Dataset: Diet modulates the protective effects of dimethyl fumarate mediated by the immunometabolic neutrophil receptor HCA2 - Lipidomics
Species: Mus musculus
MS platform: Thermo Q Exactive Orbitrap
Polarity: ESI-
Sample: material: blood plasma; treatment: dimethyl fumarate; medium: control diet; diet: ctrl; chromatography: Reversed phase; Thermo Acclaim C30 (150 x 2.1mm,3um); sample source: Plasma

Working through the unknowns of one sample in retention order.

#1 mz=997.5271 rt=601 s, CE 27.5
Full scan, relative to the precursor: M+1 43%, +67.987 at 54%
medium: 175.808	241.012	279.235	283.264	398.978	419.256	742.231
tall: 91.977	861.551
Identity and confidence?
Ion formula probably C49H83NaO17P-. This ion alone may not settle the call.

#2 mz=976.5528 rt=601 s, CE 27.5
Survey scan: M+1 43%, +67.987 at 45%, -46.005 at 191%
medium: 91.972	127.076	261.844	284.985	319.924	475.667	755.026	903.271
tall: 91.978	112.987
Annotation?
Ion formula probably C52H83NO14P-. This ion alone may not settle the call. Some main peaks are unassigned, so the spectrum may be mixed.

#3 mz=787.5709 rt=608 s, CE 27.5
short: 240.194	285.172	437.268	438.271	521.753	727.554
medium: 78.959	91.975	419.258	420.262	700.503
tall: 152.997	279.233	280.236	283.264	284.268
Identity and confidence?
Probably PC O-34:3, C42H80NO7P, as [M+HCOO]-. What was isolated is the M+1 isotope of that ion. (p = 0.81) The spectrum may be mixed.
